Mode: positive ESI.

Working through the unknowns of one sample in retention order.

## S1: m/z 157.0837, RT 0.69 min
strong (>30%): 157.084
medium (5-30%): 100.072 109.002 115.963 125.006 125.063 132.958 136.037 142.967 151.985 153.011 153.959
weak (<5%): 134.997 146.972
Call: Best ion formula, uncertain: C6H14NaO3+. This ion alone may not settle the call.

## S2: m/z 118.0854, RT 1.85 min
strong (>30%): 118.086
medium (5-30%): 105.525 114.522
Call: Best ion formula, uncertain: C5H12NO2+. This scan alone may not settle the call.

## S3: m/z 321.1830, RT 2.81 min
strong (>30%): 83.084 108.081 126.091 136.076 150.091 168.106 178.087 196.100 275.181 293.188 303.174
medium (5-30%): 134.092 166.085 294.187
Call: Mass differences fit CO to 293.188. Fragments with one fitting formula: 108.081 C7H10N+. No formula scored well. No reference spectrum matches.

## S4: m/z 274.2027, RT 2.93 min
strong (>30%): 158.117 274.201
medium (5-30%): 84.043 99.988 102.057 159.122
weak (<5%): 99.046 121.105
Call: Best ion formula, uncertain: C14H28NO4+. This scan alone may not settle the call.
Assigned peaks: 158.117: C8H16NO2+ | 274.201: C14H28NO4+ precursor

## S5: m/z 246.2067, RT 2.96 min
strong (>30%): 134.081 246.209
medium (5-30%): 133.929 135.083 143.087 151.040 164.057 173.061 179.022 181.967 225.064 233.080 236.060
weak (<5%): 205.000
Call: Fragments with one fitting formula: 134.081 C5H12NO3+. No formula scored well. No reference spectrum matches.

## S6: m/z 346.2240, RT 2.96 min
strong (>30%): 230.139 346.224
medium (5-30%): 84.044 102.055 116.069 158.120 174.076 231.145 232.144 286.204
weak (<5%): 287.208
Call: Mass differences fit C2H4O2 to 286.204. Fragments with one fitting formula: 102.055 C4H8NO2+. Ranked ion formulas (unconfirmed): C17H32NO6+ 0.18. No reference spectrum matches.

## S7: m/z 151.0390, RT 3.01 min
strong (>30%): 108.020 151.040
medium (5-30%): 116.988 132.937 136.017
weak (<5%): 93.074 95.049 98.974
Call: Ion C8H7O3+, likely [M+H]+ of C8H6O3; structure open.
Structure candidates for C8H6O3 [M+H]+, most likely first: 4-methoxy-1,3-benzodioxole, COC1=C2OCOC2=C=C=C1 0.21 | 2-methoxy-6-oxabicyclo[3.2.1]octa-1,3,5(8)-trien-7-one, COc1ccc2cc1C(=O)O2 0.15 | Cc1c(O)cc2c(c1C=O)O2 0.12 | 5-methoxy-2-oxabicyclo[2.2.2]octa-1(6),4,7-trien-3-one, COc1cc2ccc1c(=O)o2 0.05 | not listed 0.47
Assigned peaks: 95.049: C6H7O+ | 108.020: C6H4O2+• | 151.040: C8H7O3+ precursor

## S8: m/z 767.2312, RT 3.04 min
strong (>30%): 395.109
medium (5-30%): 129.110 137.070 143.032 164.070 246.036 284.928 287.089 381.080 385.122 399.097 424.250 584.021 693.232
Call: Best ion formula, uncertain: C40H40NaO14+.
Assigned peaks: 143.032: C4H8NaO4+ | 287.089: C14H16NaO5+ | 399.097: C26H16NaO3+ | 693.232: C38H38NaO11+

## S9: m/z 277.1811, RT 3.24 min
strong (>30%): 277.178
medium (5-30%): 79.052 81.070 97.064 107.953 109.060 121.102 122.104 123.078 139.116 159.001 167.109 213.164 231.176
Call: Best ion formula, uncertain: C17H25O3+.

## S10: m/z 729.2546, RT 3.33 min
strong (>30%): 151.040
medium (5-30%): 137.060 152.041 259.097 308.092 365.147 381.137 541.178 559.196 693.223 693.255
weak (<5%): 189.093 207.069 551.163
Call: The ion is C40H41O13+. This scan alone may not settle the call.

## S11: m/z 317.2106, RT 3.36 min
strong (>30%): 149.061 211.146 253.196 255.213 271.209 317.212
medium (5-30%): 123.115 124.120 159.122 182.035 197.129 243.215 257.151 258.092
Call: The ion is C20H29O3+. This scan alone may not settle the call. Some main peaks are unassigned, so the spectrum may be mixed.

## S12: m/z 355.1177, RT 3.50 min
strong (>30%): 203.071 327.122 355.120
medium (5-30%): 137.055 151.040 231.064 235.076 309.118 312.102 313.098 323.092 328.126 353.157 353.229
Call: Ion C20H19O6+, likely [M+H]+ of C20H18O6; structure open.
Assigned peaks: 203.071: C12H11O3+ | 231.064: C13H11O4+ | 235.076: C16H11O2+ | 323.092: C19H15O5+ | 327.122: C19H19O5+ | 355.120: C20H19O6+ precursor

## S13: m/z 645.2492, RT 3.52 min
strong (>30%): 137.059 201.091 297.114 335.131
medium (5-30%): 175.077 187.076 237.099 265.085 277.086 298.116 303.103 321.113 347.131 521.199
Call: Ranked ion formulas (unconfirmed): C28H41N2O15+ 0.08. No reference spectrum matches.

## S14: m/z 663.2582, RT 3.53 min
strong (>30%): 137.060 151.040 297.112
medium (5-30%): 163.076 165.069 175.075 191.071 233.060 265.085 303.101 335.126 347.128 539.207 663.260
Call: Best ion formula, uncertain: C40H39O9+.
Assigned peaks: 137.060: C8H9O2+ | 151.040: C8H7O3+ | 163.076: C10H11O2+ | 165.069: C13H9+ | 175.075: C11H11O2+ | 191.071: C11H11O3+ | 233.060: C16H9O2+ | 265.085: C17H13O3+ | 297.112: C18H17O4+ | 303.101: C20H15O3+ | 335.126: C21H19O4+ | 347.128: C22H19O4+ | 539.207: C33H31O7+ | 663.260: C40H39O9+ precursor

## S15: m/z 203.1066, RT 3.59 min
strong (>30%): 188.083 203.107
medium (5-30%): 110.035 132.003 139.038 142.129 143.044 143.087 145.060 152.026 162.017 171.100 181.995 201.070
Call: Ion C13H15O2+, likely [M+H]+ of C13H14O2; structure open.
